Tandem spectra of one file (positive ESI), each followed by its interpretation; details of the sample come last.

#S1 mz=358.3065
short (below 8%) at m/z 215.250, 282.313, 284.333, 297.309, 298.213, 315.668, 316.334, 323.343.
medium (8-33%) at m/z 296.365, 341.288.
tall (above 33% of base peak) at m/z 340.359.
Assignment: Ion formula C22H41NNaO+; adduct and structure open. Another ion of the same compound would help confirm this. Some main peaks are unassigned, so the spectrum may be mixed. Observed at 32.3 min.

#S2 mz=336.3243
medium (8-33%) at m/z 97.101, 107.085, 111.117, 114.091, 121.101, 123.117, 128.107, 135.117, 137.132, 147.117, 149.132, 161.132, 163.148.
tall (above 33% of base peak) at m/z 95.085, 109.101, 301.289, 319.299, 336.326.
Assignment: A weak lead: FA 22:2 amide, C22H41NO, [M+H]+. Observed at 32.3 min.
Peak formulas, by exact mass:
  336.326 = C22H42NO+ precursor
  319.299 = C22H39O+ (NH3 lost)
  301.289 = C22H37+ (H2O + NH3 lost)
  163.148 = C12H19+ (C10H23NO lost)
  161.132 = C12H17+ (C10H25NO lost)
  149.132 = C11H17+ (C11H25NO lost)
  147.117 = C11H15+ (C11H27NO lost)
  137.132 = C10H17+ (C12H25NO lost)
  135.117 = C10H15+
  128.107 = C7H14NO+
  123.117 = C9H15+
  121.101 = C9H13+
  114.091 = C6H12NO+
  111.117 = C8H15+
  109.101 = C8H13+
  107.085 = C8H11+
  97.101 = C7H13+
  95.085 = C7H11+

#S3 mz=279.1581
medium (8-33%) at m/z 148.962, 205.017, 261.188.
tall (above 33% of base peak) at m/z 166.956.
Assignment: Ion formula C16H23O4+; adduct and structure open. A better scan would help confirm this. Some main peaks are unassigned, so the spectrum may be mixed. Observed at 32.5 min.

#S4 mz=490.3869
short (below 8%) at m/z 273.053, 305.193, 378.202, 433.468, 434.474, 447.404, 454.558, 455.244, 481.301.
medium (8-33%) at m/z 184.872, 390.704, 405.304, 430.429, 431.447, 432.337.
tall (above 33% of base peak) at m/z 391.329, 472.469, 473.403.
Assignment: Tentative composition C30H52NO4+. Observed at 32.5 min.

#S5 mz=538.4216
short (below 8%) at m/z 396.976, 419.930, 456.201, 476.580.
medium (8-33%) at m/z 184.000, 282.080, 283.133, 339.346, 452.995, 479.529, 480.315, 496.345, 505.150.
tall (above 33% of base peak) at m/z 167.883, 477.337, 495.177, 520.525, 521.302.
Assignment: Ion formula C28H61NO6P+; adduct and structure open. A better scan would help confirm this. Observed at 32.6 min.

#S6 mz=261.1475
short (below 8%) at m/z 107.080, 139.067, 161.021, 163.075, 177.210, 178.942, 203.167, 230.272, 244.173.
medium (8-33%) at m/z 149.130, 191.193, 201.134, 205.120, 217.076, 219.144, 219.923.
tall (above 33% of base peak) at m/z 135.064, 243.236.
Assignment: Tentative composition C16H21O3+. A better scan would help confirm this. Some main peaks are unassigned, so the spectrum may be mixed. Observed at 32.6 min.

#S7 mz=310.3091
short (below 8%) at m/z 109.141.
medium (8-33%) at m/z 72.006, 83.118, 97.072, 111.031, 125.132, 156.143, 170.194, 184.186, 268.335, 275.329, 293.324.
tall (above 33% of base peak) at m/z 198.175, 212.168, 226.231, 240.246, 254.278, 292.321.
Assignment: Tentative composition C20H40NO+. A better scan would help confirm this. Some main peaks are unassigned, so the spectrum may be mixed. Observed at 32.7 min.

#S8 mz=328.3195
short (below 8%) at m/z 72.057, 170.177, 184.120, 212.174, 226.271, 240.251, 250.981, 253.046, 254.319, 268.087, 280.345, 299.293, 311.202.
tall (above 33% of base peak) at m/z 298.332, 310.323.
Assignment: Tentative composition C20H42NO2+. Some main peaks are unassigned, so the spectrum may be mixed. Observed at 32.7 min.

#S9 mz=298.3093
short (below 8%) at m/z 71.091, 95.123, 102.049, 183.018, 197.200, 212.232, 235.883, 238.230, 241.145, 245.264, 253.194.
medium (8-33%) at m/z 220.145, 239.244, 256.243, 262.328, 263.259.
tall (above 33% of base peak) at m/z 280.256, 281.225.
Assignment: Tentative composition C19H40NO+. Observed at 32.8 min.

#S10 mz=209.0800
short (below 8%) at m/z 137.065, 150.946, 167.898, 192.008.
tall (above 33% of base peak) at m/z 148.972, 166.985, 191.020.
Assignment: Tentative composition C11H13O4+. A better scan would help confirm this. Some main peaks are unassigned, so the spectrum may be mixed. Observed at 32.9 min.

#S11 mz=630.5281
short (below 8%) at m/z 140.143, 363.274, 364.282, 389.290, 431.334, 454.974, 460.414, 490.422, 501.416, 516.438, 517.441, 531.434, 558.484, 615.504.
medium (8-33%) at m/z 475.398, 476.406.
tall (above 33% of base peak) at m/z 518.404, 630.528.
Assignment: Reads as inorganic or metal-containing ion. A better scan would help confirm this. Observed at 32.9 min.

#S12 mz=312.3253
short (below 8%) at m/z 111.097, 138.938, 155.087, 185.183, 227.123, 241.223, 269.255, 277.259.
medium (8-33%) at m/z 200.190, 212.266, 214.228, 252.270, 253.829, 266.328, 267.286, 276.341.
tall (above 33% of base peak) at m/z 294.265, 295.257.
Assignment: Tentative composition C20H42NO+. A better scan would help confirm this. Observed at 32.9 min.

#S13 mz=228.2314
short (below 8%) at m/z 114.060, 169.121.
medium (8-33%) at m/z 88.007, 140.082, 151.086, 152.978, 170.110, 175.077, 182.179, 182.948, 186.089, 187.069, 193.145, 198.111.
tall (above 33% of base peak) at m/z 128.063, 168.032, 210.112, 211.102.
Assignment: Tentative composition C14H30NO+. A better scan would help confirm this. Some main peaks are unassigned, so the spectrum may be mixed. Observed at 33.0 min.

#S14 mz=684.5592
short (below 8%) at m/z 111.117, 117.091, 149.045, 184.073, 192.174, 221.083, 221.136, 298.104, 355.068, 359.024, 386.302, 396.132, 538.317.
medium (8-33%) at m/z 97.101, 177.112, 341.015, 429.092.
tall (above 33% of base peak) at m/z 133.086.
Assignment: Tentatively CCCCCCCCCCCCCCCCCCOCCOCCOCCOCCOCCOCCOCCOCCOCCO or a related isomer (C36H74O10, [M+NH4]+). Class: Organooxygen compounds. Observed at 33.0 min.
Peak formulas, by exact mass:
  192.174 = C13H22N+
  149.045 = C5H9O5+
  117.091 = C6H13O2+
  111.117 = C8H15+
  97.101 = C7H13+
Candidates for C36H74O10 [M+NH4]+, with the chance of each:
  CCCCCCCCCCCCCCCCCCOCCOCCOCCOCCOCCOCCOCCOCCOCCO: 0.60
  not listed: 0.40

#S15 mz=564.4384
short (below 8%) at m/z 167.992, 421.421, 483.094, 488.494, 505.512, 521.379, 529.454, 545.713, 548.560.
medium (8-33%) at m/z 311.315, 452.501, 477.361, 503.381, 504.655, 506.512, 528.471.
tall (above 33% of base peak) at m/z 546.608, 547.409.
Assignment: Ion formula C30H63NO6P+; adduct and structure open. A better scan would help confirm this. Observed at 33.0 min.

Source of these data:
Species: Homo sapiens
Instrument: LTQ Orbitrap Velos
Treatment: icMERS-CoV infection
Time: 0 hours
Method: lipidomics, positive mode
Material: Calu-3 2B4 cells
Project: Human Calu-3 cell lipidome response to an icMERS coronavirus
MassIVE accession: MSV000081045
